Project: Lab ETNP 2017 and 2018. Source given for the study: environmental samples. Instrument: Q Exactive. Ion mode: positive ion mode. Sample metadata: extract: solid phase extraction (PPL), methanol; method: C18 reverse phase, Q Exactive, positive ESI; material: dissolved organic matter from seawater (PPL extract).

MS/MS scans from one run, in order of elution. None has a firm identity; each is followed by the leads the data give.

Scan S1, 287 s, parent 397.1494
138.0553 , 2703
164.0709 , 8604
166.0500 , 2788
196.0973 , 4985
213.0914 , 2751 <C14H13O2+ (loss of C5H12O7)>
227.1074 , 3259 <C15H15O2+ (loss of C4H10O7)>
231.1014 , 2935 <C14H15O3+ (loss of C5H10O6)>
255.1014 , 2686 <C16H15O3+ (loss of C3H10O6)>
273.1128 , 3860 <C16H17O4+ (loss of C3H8O5)>
287.1288 , 2632 <C17H19O4+ (loss of C2H6O5)>
301.1082 , 3389 <C17H17O5+ (loss of C2H8O4)>
315.1233 , 2644 <C18H19O5+ (loss of CH6O4)>
319.1201 , 3616
333.1351 , 3591
361.1268 , 3232
365.1324 , 6147
379.1384 , 4575 <C19H23O8+ (loss of H2O)>
397.1489 , 10000 <C19H25O9+ (precursor)>
Call: Ion C19H25O9+, likely [M+H]+ of C19H24O9; structure open.

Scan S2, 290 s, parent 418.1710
231.1019 , 5004
235.0964 , 4328 <C13H15O4+ (loss of C5H13NO6)>
245.0808 , 3735
245.9542 , 7126
259.0970 , 4340 <C15H15O4+ (loss of C3H13NO6)>
277.1080 , 4905 <C15H17O5+ (loss of C3H11NO5)>
305.1027 , 8069 <C16H17O6+ (loss of C2H11NO4)>
319.1181 , 5168 <C17H19O6+ (loss of CH9NO4)>
323.1127 , 9084 <C16H19O7+ (loss of C2H9NO3)>
333.0975 , 4420 <C17H17O7+ (loss of CH11NO3)>
337.1289 , 9405 <C17H21O7+ (loss of CH7NO3)>
351.1078 , 7687 <C17H19O8+ (loss of CH9NO2)>
355.1392 , 6214 <C17H23O8+ (loss of CH5NO2)>
365.1210 , 7939
365.1626 , 4401
369.1175 , 4863 <C17H21O9+ (loss of CH7NO)>
372.8593 , 6874
383.1322 , 10000
Call: Ion C18H28NO10+, likely [M+NH4]+ of C18H24O10; structure open.

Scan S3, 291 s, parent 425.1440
215.1072 , 1658 <C14H15O2+>
227.1064 , 2216 <C15H15O2+ (loss of C5H10O8)>
241.1234 , 1620 <C16H17O2+ (loss of C4H8O8)>
255.1019 , 1820 <C16H15O3+ (loss of C4H10O7)>
269.1181 , 1853 <C17H17O3+ (loss of C3H8O7)>
273.1135 , 1678 <C16H17O4+ (loss of C4H8O6)>
283.0967 , 1681 <C17H15O4+ (loss of C3H10O6)>
283.1300 , 1824
301.1081 , 2255 <C17H17O5+ (loss of C3H8O5)>
315.1242 , 1936 <C18H19O5+ (loss of C2H6O5)>
329.1027 , 1819 <C18H17O6+ (loss of C2H8O4)>
329.1397 , 1887 <C19H21O5+ (loss of CH4O5)>
347.1140 , 1779 <C18H19O7+ (loss of C2H6O3)>
361.1270 , 1674
389.1662 , 1840
393.1181 , 2104 <C19H21O9+ (loss of CH4O)>
407.1281 , 3037
425.1430 , 10000 <C20H25O10+ (precursor)>
Call: Ion C20H25O10+, likely [M+H]+ of C20H24O10; structure open.

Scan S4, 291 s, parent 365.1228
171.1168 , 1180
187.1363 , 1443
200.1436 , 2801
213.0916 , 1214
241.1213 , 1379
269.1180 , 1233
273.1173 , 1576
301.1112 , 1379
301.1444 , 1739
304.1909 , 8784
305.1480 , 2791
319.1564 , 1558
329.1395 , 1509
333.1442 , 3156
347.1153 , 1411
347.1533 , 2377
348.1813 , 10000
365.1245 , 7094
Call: Ion formula probably C18H21O8+. This scan alone may not settle the call.

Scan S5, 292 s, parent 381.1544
157.1014 , 2440 <C12H13+>
187.1120 , 2343 <C13H15O+ (loss of C6H10O7)>
215.1071 , 3356 <C14H15O2+ (loss of C5H10O6)>
229.0862 , 2583 <C14H13O3+ (loss of C5H12O5)>
229.1222 , 2895 <C15H17O2+ (loss of C4H8O6)>
243.1014 , 2711 <C15H15O3+ (loss of C4H10O5)>
257.1174 , 3606 <C16H17O3+ (loss of C3H8O5)>
271.1335 , 2819 <C17H19O3+ (loss of C2H6O5)>
275.1292 , 2370 <C16H19O4+ (loss of C3H6O4)>
285.1130 , 3388 <C17H17O4+ (loss of C2H8O4)>
299.1283 , 3259 <C18H19O4+ (loss of CH6O4)>
303.1252 , 3201
317.1398 , 4569 <C18H21O5+ (loss of CH2O2 + H2O)>
335.1511 , 2695
345.1345 , 3706 <C19H21O6+ (loss of 2 H2O)>
349.1381 , 4408
363.1468 , 4956
381.1568 , 10000 <C19H25O8+ (precursor)>
Call: Ion C19H25O8+, likely [M+H]+ of C19H24O8; structure open.

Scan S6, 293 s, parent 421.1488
223.1131 , 879
227.1079 , 1084 <C15H15O2+ (loss of C6H10O7)>
241.1235 , 895 <C16H17O2+ (loss of C5H8O7)>
255.1022 , 836 <C16H15O3+ (loss of C5H10O6)>
297.1136 , 1044 <C18H17O4+ (loss of C3H8O5)>
311.1295 , 803
315.1245 , 912
329.1441 , 893
343.1179 , 1042 <C19H19O6+ (loss of C2H6O3)>
357.1359 , 1111
361.1300 , 943 <C19H21O7+ (loss of C2H4O2)>
375.1446 , 952 <C20H23O7+ (loss of CH2O2)>
385.1247 , 904
389.1273 , 1121
389.1735 , 1090
403.1349 , 1924
403.1910 , 1331
421.1497 , 10000 <C21H25O9+ (precursor)>
Call: Ion formula probably C21H25O9+.

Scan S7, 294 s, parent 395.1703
243.1020 , 5097 <C15H15O3+ (loss of C5H12O5)>
257.1168 , 4720 <C16H17O3+ (loss of C4H10O5)>
271.0973 , 4487
271.1334 , 5377 <C17H19O3+ (loss of C3H8O5)>
285.1130 , 3945 <C17H17O4+ (loss of C3H10O4)>
299.1288 , 4530 <C18H19O4+ (loss of C2H8O4)>
313.1441 , 4397 <C19H21O4+ (loss of CH6O4)>
317.1391 , 3831 <C18H21O5+ (loss of C2H6O3)>
331.1186 , 4175 <C18H19O6+ (loss of C2H8O2)>
331.1553 , 6037 <C19H23O5+ (loss of CH2O2 + H2O)>
345.1015 , 4831
349.1291 , 4014 <C18H21O7+ (loss of C2H6O)>
359.1508 , 4652 <C20H23O6+ (loss of 2 H2O)>
363.1141 , 4928
363.1543 , 5201
377.1176 , 4910
377.1680 , 6115
395.1741 , 10000 <C20H27O8+ (precursor)>
Call: Ion formula probably C20H27O8+.

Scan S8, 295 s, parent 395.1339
243.1017 , 1829 <C15H15O3+ (loss of C4H8O6)>
257.1172 , 2140 <C16H17O3+ (loss of C3H6O6)>
271.0975 , 1570 <C16H15O4+ (loss of C3H8O5)>
271.1332 , 2041 <C17H19O3+ (loss of C2H4O6)>
285.1133 , 1660 <C17H17O4+ (loss of C2H6O5)>
299.1285 , 1818 <C18H19O4+ (loss of CH4O5)>
303.1249 , 1722
313.1443 , 1732
317.1030 , 1807 <C17H17O6+ (loss of C2H6O3)>
317.1409 , 1672
331.1199 , 1560
331.1558 , 1654
359.1507 , 2108
363.1139 , 2262
363.1555 , 1841
377.1240 , 2262 <C19H21O8+ (loss of H2O)>
377.1643 , 2932
395.1323 , 10000 <C19H23O9+ (precursor)>
Call: Ion formula probably C19H23O9+.

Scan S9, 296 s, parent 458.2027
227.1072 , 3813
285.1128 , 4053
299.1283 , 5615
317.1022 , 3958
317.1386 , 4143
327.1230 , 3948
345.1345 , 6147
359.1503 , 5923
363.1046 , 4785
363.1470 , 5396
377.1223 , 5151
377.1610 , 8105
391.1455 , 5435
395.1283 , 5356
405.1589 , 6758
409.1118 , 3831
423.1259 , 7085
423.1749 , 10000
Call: Ion C21H32NO10+, likely [M+NH4]+ of C21H28O10; structure open.

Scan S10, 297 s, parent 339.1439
111.0805 , 4316 <C7H11O+>
145.1013 , 2625 <C11H13+ (loss of C6H10O7)>
173.0963 , 3772
187.1117 , 3179 <C13H15O+ (loss of C4H8O6)>
201.0907 , 3921 <C13H13O2+ (loss of C4H10O5)>
215.1068 , 4771 <C14H15O2+ (loss of C3H8O5)>
219.1011 , 3025 <C13H15O3+ (loss of C4H8O4)>
229.1222 , 2744 <C15H17O2+ (loss of C2H6O5)>
233.1167 , 3267 <C14H17O3+ (loss of C3H6O4)>
243.1019 , 3179 <C15H15O3+ (loss of C2H8O4)>
247.1335 , 2671 <C15H19O3+ (loss of C2H4O4)>
261.1132 , 4365 <C15H17O4+ (loss of C2H6O3)>
275.1288 , 4692 <C16H19O4+ (loss of CH2O2 + H2O)>
293.1398 , 3257 <C16H21O5+ (loss of CH2O2)>
303.1234 , 4441 <C17H19O5+ (loss of 2 H2O)>
307.1272 , 3772
321.1352 , 5327
339.1448 , 10000 <C17H23O7+ (precursor)>
Call: Ion C17H23O7+, likely [M+H]+ of C17H22O7; structure open.
Candidates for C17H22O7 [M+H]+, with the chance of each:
- Oidiodendrolide B, COC1OC(=O)CC2(O)C3(C)CCCC4(C)C(=O)OC(C43)C3OC132: 15%
- COC(=O)C1(C)CC2(O)C(=O)OC13CCC(C)C1(C)CC(=O)OC213: 4%
- other: 81%

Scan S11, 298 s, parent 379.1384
173.0965 , 2861
201.0910 , 3210 <C13H13O2+ (loss of C6H10O6)>
215.1068 , 4294 <C14H15O2+ (loss of C5H8O6)>
229.1217 , 3542 <C15H17O2+ (loss of C4H6O6)>
257.0898 , 2903
257.1179 , 4436 <C16H17O3+ (loss of C3H6O5)>
271.1341 , 2969 <C17H19O3+ (loss of C2H4O5)>
275.1286 , 3210 <C16H19O4+ (loss of C3H4O4)>
285.1131 , 3801 <C17H17O4+ (loss of C2H6O4)>
299.1008 , 3396
303.1258 , 4868
317.1090 , 2842
317.1397 , 4822 <C18H21O5+ (loss of CH2O3)>
331.1267 , 5942
335.1503 , 3760 <C18H23O6+ (loss of CO2)>
345.1344 , 4619
349.1397 , 10000
363.1466 , 7339
Call: Ion formula probably C19H23O8+.

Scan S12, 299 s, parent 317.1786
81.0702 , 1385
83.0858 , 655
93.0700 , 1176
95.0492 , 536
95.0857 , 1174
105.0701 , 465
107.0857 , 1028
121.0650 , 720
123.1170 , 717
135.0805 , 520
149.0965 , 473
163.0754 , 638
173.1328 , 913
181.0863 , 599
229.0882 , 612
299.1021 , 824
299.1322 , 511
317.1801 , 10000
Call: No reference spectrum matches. Ranked ion formulas (unconfirmed): C16H29O4S+ (score 0.15, explains 86%). Small ions: 173.1328 C13H17+, 123.1170 C9H15+, 107.0857 C8H11+, 105.0701 C8H9+, 95.0857 C7H11+, 95.0492 C6H7O+, 93.0700 C7H9+, 83.0858 C6H11+, 81.0702 C6H9+.

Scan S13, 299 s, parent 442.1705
301.1072 , 4280 <C17H17O5+ (loss of C3H11NO5)>
301.1442 , 4087 <C18H21O4+ (loss of C2H7NO6)>
315.1233 , 4312 <C18H19O5+ (loss of C2H9NO5)>
329.1021 , 4661 <C18H17O6+ (loss of C2H11NO4)>
329.1392 , 4395 <C19H21O5+ (loss of CH7NO5)>
343.1551 , 3801
347.1128 , 6167 <C18H19O7+ (loss of C2H9NO3)>
347.1500 , 3577 <C19H23O6+ (loss of CH5NO4)>
361.1284 , 6562 <C19H21O7+ (loss of CH7NO3)>
361.1662 , 4099
375.1050 , 4814
379.1359 , 5742
389.1152 , 4700
389.1647 , 5562
393.1149 , 3599
407.1261 , 10000
407.1725 , 6050
425.1361 , 4670
Call: Ion C20H28NO10+, likely [M+NH4]+ of C20H24O10; structure open.

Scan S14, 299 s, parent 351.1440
157.1012 , 2244 <C12H13+ (loss of C6H10O7)>
185.0962 , 2225 <C13H13O+ (loss of C5H10O6)>
199.1120 , 2473 <C14H15O+ (loss of C4H8O6)>
217.1217 , 2245 <C14H17O2+ (loss of C4H6O5)>
227.1067 , 2842 <C15H15O2+ (loss of C3H8O5)>
231.1009 , 2129
241.1227 , 2384 <C16H17O2+ (loss of C2H6O5)>
245.1168 , 2812 <C15H17O3+ (loss of C3H6O4)>
255.1018 , 2080 <C16H15O3+ (loss of C2H8O4)>
259.1336 , 2656 <C16H19O3+ (loss of C2H4O4)>
273.1137 , 2896
287.1290 , 3918 <C17H19O4+ (loss of CH2O2 + H2O)>
291.1278 , 2214
305.1400 , 3655
315.1237 , 2568 <C18H19O5+ (loss of 2 H2O)>
319.1266 , 3464
333.1360 , 5586
351.1460 , 10000 <C18H23O7+ (precursor)>
Call: Ion C18H23O7+, likely [M+H]+ of C18H22O7; structure open.

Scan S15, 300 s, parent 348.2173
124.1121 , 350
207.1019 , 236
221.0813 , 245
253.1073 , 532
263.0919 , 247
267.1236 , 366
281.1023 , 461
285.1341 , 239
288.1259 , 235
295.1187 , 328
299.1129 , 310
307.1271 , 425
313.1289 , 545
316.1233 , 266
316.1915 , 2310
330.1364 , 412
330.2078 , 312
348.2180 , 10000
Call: Ion C20H30NO4+, likely [M+H]+ of C20H29NO4; structure open.

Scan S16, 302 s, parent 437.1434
173.0963 , 974
227.1068 , 1136 <C15H15O2+>
243.1010 , 1046 <C15H15O3+ (loss of C4H11NaO7)>
285.1128 , 1006 <C17H17O4+ (loss of C2H9NaO6)>
299.1291 , 1160 <C18H19O4+ (loss of CH7NaO6)>
313.1073 , 1113 <C18H17O5+ (loss of CH9NaO5)>
313.1447 , 1288
327.1242 , 1293
341.1415 , 947
345.1354 , 1077
355.1561 , 1035
359.1133 , 1191 <C19H19O7+ (loss of H7NaO3)>
373.1704 , 1265
405.1217 , 1008
405.1689 , 1285
419.1364 , 2218
419.1868 , 1134
437.1439 , 10000 <C19H26NaO10+ (precursor)>
Call: Ion formula probably C19H26NaO10+. This ion alone may not settle the call.

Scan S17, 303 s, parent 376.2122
86.0966 , 263 <C5H12N+>
107.0856 , 446 <C8H11+>
153.0911 , 246 <C9H13O2+>
164.0740 , 297
185.1651 , 261
206.1178 , 1716 <C12H16NO2+ (loss of C9H14O3)>
235.0958 , 226
263.0918 , 263 <C14H15O5+ (loss of C7H15N)>
281.1024 , 421
295.1183 , 361
309.0973 , 273
313.1273 , 291
323.1125 , 287
327.1073 , 230
332.2226 , 490 <C20H30NO3+ (loss of CO2)>
341.1241 , 421
358.2034 , 889
376.2122 , 10000 <C21H30NO5+ (precursor)>
Call: Ion C21H30NO5+, likely [M+H]+ of C21H29NO5; structure open.

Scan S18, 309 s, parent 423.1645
159.0807 , 1714 <C11H11O+>
211.1123 , 1932 <C15H15O+>
229.1227 , 1699 <C15H17O2+ (loss of C6H10O7)>
239.1078 , 1786 <C16H15O2+ (loss of C5H12O7)>
241.1231 , 1663 <C16H17O2+ (loss of C5H10O7)>
253.1233 , 1801 <C17H17O2+ (loss of C4H10O7)>
285.1138 , 1907
299.1286 , 2272 <C18H19O4+ (loss of C3H8O5)>
313.1445 , 1764 <C19H21O4+ (loss of C2H6O5)>
317.1402 , 1691
327.1231 , 2379 <C19H19O5+ (loss of C2H8O4)>
341.1394 , 1920 <C20H21O5+ (loss of CH6O4)>
345.1411 , 1660
359.1503 , 2727 <C20H23O6+ (loss of CH2O2 + H2O)>
387.1440 , 2118 <C21H23O7+ (loss of 2 H2O)>
391.1521 , 1906
405.1598 , 3174
423.1665 , 10000 <C21H27O9+ (precursor)>
Call: Ion C21H27O9+, likely [M+H]+ of C21H26O9; structure open.

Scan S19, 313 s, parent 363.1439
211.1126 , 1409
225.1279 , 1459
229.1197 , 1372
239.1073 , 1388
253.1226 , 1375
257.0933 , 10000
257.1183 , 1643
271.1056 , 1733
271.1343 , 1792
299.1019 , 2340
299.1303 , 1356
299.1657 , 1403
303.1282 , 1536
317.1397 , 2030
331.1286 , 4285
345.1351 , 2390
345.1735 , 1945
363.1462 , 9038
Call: Ion formula C19H23O7+; adduct and structure open. May be an in-source fragment.

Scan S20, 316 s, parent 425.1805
227.1075 , 9251 <C15H15O2+ (loss of C6H14O7)>
231.1021 , 7292 <C14H15O3+ (loss of C7H14O6)>
241.0866 , 7798
241.1231 , 8958 <C16H17O2+ (loss of C5H12O7)>
269.1176 , 7922
283.1331 , 8874 <C18H19O3+ (loss of C3H10O6)>
287.1288 , 8401 <C17H19O4+ (loss of C4H10O5)>
301.1078 , 7517
301.1440 , 8209 <C18H21O4+ (loss of C3H8O5)>
315.1236 , 7370 <C18H19O5+ (loss of C3H10O4)>
329.1027 , 8851 <C18H17O6+ (loss of C3H12O3)>
329.1393 , 8468 <C19H21O5+ (loss of C2H8O4)>
343.1549 , 8221 <C20H23O5+ (loss of CH6O4)>
347.1525 , 9060
361.1258 , 9009
389.1633 , 10000
407.1339 , 7770
407.1812 , 9161
Call: Ion formula probably C21H29O9+.

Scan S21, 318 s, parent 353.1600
157.1015 , 4120 <C12H13+ (loss of C6H12O7)>
173.0964 , 5074
187.1118 , 4035 <C13H15O+ (loss of C5H10O6)>
189.0908 , 4048 <C12H13O2+ (loss of C6H12O5)>
201.0913 , 5087 <C13H13O2+ (loss of C5H12O5)>
215.1067 , 5614 <C14H15O2+ (loss of C4H10O5)>
229.0865 , 4172
229.1226 , 6507 <C15H17O2+ (loss of C3H8O5)>
247.0961 , 4360 <C14H15O4+ (loss of C4H10O3)>
257.1174 , 4595 <C16H17O3+ (loss of C2H8O4)>
261.1114 , 4377
275.0926 , 4175 <C15H15O5+ (loss of C3H10O2)>
275.1285 , 5949 <C16H19O4+ (loss of C2H6O3)>
289.1441 , 6359 <C17H21O4+ (loss of CH2O2 + H2O)>
317.1392 , 5444 <C18H21O5+ (loss of 2 H2O)>
335.1134 , 4521
335.1508 , 7160
353.1605 , 10000 <C18H25O7+ (precursor)>
Call: Ion C18H25O7+, likely [M+H]+ of C18H24O7; structure open.

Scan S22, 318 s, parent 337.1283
157.1013 , 2461 <C12H13+ (loss of C5H8O7)>
185.0965 , 2377 <C13H13O+ (loss of C4H8O6)>
203.1067 , 2561 <C13H15O2+ (loss of C4H6O5)>
213.0918 , 2275 <C14H13O2+ (loss of C3H8O5)>
217.0855 , 2493 <C13H13O3+ (loss of C4H8O4)>
217.1218 , 2465 <C14H17O2+ (loss of C3H4O5)>
231.1016 , 3496 <C14H15O3+ (loss of C3H6O4)>
231.1376 , 2345 <C15H19O2+ (loss of C2H2O5)>
245.1159 , 2754
259.0980 , 2986
259.1335 , 2627 <C16H19O3+ (loss of CH2O4)>
273.1139 , 2296
273.1493 , 3457
291.1246 , 2534
301.1443 , 2852
319.1184 , 3064 <C17H19O6+ (loss of H2O)>
319.1558 , 4731
337.1284 , 10000 <C17H21O7+ (precursor)>
Call: Ion formula C17H21O7+; adduct and structure open.

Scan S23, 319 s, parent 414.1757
273.1115 , 4313
287.1272 , 3584 <C17H19O4+ (loss of C2H9NO5)>
291.1222 , 3350 <C16H19O5+ (loss of C3H9NO4)>
301.1064 , 4703 <C17H17O5+ (loss of C2H11NO4)>
315.1222 , 3090 <C18H19O5+ (loss of CH9NO4)>
315.1585 , 3154
319.1169 , 6467 <C17H19O6+ (loss of C2H9NO3)>
333.1324 , 6430
333.1697 , 3178
337.1275 , 3419 <C17H21O7+ (loss of C2H7NO2)>
347.1115 , 4435
351.1432 , 6769 <C18H23O7+ (loss of CH5NO2)>
361.1268 , 5772
361.1647 , 5215
365.1225 , 4069 <C18H21O8+ (loss of CH7NO)>
379.1374 , 10000
379.1756 , 5114
397.1466 , 5159
Call: Ion C19H28NO9+, likely [M+NH4]+ of C19H24O9; structure open.

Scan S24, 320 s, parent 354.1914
88.0395 , 2930 <C3H6NO2+>
95.0856 , 3096 <C7H11+>
187.1118 , 1683 <C13H15O+ (loss of C5H13NO5)>
262.1091 , 1598
276.1242 , 2157 <C15H18NO4+ (loss of C3H10O2)>
291.1235 , 1539 <C16H19O5+ (loss of C2H9NO)>
291.1594 , 1777 <C17H23O4+ (loss of CH5NO2)>
301.1438 , 1917 <C18H21O4+ (loss of 2 H2O + NH3)>
304.1195 , 1764
308.1508 , 1538 <C16H22NO5+ (loss of C2H6O)>
308.1855 , 9658 <C17H26NO4+ (loss of CH2O2)>
319.1178 , 2583
319.1548 , 3545 <C18H23O5+ (loss of H2O + NH3)>
322.1295 , 3418
336.1463 , 3372
337.1283 , 2915
337.1656 , 2915 <C18H25O6+ (loss of NH3)>
354.1924 , 10000 <C18H28NO6+ (precursor)>
Call: Ion C18H28NO6+, likely [M+H]+ of C18H27NO6; structure open. Likely class: Carboxylic acids and derivatives.

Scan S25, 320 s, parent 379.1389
227.1067 , 1569 <C15H15O2+ (loss of C4H8O6)>
241.1225 , 1428 <C16H17O2+ (loss of C3H6O6)>
255.1016 , 1417 <C16H15O3+ (loss of C3H8O5)>
255.1386 , 1517 <C17H19O2+ (loss of C2H4O6)>
269.1193 , 1259
273.1136 , 1242
287.1294 , 1716
301.1091 , 1482
301.1447 , 1350 <C18H21O4+ (loss of CH2O4)>
315.1249 , 1516
315.1601 , 1681
333.1344 , 1410 <C18H21O6+ (loss of CH2O2)>
343.1547 , 1521
347.1205 , 2019
347.1606 , 1305
361.1292 , 2087 <C19H21O7+ (loss of H2O)>
361.1673 , 2180
379.1380 , 10000 <C19H23O8+ (precursor)>
Call: Ion formula C19H23O8+; adduct and structure open.
